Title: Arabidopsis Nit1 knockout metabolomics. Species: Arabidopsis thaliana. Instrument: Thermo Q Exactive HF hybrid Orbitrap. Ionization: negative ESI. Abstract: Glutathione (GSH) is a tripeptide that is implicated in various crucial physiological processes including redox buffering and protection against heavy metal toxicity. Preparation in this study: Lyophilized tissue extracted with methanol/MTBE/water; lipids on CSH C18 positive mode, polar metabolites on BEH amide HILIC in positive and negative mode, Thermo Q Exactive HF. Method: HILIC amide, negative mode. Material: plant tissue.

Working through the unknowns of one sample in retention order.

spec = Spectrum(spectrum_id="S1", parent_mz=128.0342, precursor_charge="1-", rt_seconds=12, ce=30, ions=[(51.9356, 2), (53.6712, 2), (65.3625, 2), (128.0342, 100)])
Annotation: Ion formula probably C5H6NO3-. This scan alone may not settle the call.

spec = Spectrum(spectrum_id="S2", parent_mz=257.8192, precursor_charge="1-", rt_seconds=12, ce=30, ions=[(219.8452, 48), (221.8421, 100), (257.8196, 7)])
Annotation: Likely inorganic or metal-containing ion.

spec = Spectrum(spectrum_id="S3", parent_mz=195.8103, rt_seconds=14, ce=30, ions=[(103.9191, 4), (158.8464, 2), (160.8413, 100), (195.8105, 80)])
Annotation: Likely inorganic or metal-containing ion. This scan alone may not settle the call.

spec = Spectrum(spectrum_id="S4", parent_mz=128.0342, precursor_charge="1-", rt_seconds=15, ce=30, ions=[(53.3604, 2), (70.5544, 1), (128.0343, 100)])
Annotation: Ion formula C5H6NO3-; adduct and structure open. This scan alone may not settle the call.

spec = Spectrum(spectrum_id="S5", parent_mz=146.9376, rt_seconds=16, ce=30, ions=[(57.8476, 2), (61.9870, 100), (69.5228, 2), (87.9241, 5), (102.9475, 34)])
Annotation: Likely inorganic or metal-containing ion. This scan alone may not settle the call. The spectrum may be mixed.

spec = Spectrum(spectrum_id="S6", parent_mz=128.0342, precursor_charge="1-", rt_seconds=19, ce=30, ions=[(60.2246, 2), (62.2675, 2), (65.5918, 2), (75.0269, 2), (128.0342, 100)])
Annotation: Ion formula C5H6NO3-; adduct and structure open. This scan alone may not settle the call.

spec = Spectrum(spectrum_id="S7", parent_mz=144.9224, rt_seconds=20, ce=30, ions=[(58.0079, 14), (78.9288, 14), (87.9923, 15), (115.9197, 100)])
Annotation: Likely inorganic or metal-containing ion.

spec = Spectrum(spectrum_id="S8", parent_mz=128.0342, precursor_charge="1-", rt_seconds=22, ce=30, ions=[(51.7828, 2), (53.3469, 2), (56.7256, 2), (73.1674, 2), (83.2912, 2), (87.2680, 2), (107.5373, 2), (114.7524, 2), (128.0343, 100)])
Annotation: Ion formula probably C5H6NO3-. This scan alone may not settle the call.

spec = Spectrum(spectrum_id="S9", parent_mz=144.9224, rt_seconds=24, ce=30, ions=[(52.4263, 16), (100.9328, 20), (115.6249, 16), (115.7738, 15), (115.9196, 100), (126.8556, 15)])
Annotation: Likely inorganic or metal-containing ion. This scan alone may not settle the call.

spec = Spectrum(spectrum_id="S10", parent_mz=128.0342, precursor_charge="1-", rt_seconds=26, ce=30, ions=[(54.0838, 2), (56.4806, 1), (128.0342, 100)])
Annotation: Ion formula probably C5H6NO3-. This scan alone may not settle the call.

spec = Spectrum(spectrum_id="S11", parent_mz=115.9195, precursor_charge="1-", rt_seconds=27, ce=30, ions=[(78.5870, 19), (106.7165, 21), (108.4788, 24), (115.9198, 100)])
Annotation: Likely inorganic or metal-containing ion. This scan alone may not settle the call.

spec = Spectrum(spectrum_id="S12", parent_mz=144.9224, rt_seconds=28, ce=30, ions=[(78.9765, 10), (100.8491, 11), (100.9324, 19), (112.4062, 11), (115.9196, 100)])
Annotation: Likely inorganic or metal-containing ion. This scan alone may not settle the call.

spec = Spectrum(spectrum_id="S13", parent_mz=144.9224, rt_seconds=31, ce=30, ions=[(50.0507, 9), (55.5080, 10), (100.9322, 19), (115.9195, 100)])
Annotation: Likely inorganic or metal-containing ion. This scan alone may not settle the call.

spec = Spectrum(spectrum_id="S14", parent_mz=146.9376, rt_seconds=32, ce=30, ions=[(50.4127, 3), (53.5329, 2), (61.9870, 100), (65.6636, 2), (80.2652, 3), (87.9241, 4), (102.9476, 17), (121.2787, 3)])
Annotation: Likely inorganic or metal-containing ion. This scan alone may not settle the call. The spectrum may be mixed.

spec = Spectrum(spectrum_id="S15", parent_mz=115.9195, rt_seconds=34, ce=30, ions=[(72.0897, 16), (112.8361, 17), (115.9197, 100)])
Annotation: Likely inorganic or metal-containing ion. This scan alone may not settle the call.

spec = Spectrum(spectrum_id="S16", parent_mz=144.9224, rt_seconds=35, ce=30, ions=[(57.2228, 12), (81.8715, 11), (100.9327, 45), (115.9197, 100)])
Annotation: Likely inorganic or metal-containing ion. This scan alone may not settle the call.

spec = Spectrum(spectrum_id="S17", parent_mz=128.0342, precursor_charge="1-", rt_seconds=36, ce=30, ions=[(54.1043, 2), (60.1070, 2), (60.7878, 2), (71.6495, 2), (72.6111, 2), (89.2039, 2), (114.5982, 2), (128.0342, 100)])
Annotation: Ion formula probably C5H6NO3-. This scan alone may not settle the call.

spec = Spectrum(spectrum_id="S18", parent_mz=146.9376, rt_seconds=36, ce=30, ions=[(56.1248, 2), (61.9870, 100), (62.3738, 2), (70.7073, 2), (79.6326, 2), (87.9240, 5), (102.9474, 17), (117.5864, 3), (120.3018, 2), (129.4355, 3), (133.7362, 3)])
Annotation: Likely inorganic or metal-containing ion. This scan alone may not settle the call. The spectrum may be mixed.

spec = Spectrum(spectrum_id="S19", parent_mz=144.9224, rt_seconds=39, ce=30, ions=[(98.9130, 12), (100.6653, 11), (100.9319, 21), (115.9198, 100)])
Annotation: Likely inorganic or metal-containing ion. This scan alone may not settle the call.

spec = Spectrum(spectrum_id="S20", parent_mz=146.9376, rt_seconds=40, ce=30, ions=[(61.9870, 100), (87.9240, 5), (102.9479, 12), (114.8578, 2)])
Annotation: Likely inorganic or metal-containing ion. This scan alone may not settle the call. The spectrum may be mixed.

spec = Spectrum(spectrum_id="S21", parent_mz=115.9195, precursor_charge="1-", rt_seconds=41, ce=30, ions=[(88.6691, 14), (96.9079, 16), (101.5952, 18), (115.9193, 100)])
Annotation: Likely inorganic or metal-containing ion. This scan alone may not settle the call.

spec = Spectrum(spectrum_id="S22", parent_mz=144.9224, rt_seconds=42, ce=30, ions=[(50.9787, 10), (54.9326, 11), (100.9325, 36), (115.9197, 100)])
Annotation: Likely inorganic or metal-containing ion.

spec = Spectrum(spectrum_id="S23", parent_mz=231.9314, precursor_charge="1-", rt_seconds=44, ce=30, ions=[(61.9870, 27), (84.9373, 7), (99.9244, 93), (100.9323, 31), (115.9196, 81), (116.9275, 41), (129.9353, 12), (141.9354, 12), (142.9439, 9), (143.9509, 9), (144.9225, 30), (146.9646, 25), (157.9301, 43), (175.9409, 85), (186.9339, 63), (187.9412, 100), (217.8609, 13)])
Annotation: Likely inorganic or metal-containing ion.

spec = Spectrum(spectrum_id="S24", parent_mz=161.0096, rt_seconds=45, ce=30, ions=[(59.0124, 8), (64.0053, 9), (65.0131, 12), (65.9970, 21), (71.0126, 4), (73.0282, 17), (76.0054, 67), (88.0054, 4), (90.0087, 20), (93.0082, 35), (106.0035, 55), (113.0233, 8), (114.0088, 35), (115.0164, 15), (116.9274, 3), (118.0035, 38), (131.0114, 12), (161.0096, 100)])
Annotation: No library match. No formula scored well. Losses from the precursor: HNCO to 118.0035. Low-mass fragments fit 113.0233 C5H5O3-, 73.0282 C3H5O2-, 71.0126 C3H3O2-, 59.0124 C2H3O2-. The spectrum may be mixed.

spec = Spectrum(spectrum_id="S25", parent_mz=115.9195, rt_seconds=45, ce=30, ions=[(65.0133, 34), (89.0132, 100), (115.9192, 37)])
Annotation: Likely inorganic or metal-containing ion. This scan alone may not settle the call.
